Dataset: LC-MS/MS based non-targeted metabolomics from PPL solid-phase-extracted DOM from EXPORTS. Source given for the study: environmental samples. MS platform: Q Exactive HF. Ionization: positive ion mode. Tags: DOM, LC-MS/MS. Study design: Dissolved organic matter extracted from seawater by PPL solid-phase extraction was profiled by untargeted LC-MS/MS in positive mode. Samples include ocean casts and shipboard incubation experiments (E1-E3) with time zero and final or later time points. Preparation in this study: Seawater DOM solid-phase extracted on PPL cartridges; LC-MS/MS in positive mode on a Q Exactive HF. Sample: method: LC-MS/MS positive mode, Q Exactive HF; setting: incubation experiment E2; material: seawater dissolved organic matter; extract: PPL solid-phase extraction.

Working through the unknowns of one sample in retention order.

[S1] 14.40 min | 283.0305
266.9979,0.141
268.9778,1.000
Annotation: Reads as inorganic or metal-containing ion.

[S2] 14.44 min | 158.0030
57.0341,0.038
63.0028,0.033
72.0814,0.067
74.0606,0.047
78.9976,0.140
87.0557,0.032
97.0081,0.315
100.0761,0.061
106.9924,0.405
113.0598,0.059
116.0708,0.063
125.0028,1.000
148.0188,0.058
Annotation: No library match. No formula scored well.

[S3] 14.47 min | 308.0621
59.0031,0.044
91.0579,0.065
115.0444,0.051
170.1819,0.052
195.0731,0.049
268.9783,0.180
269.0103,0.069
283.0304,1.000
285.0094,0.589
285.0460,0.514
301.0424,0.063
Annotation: Reads as metal adduct ion.

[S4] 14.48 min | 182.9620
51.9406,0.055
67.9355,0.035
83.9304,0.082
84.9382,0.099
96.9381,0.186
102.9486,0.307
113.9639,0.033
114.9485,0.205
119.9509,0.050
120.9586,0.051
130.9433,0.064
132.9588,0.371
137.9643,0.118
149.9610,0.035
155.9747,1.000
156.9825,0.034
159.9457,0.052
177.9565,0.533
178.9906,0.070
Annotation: Reads as inorganic or metal-containing ion.

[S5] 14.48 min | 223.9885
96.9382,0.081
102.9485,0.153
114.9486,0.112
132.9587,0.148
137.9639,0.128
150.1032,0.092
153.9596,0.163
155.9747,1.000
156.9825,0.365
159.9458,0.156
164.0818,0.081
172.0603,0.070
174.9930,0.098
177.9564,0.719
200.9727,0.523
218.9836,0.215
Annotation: Reads as inorganic or metal-containing ion.

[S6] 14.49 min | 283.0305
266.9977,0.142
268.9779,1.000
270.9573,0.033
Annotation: Reads as inorganic or metal-containing ion.

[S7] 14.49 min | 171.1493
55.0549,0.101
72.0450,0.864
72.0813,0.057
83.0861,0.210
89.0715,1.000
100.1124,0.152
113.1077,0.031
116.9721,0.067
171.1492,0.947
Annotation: Likely formula C9H18N2O ([M+H]+, ion C9H19N2O+).
Possible structures for C9H18N2O [M+H]+ (probability): 3-Cyclohexyl-1,1-dimethylurea, CN(C)C(=O)NC1CCCCC1, p=0.14; other, p=0.86
Assigned peaks: m/z 55.0549 C4H7+; m/z 72.0450 C3H6NO+ (C6H13N lost); m/z 72.0813 C4H10N+ (C5H9NO lost); m/z 83.0861 C6H11+ (C3H8N2O lost); m/z 89.0715 C3H9N2O+ (C6H10 lost); m/z 100.1124 C6H14N+ (C3H5NO lost); m/z 171.1492 C9H19N2O+ (precursor)

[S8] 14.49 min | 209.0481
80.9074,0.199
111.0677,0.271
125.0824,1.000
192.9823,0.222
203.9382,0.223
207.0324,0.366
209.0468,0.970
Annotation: Reads as inorganic or metal-containing ion. This scan alone may not settle the call.
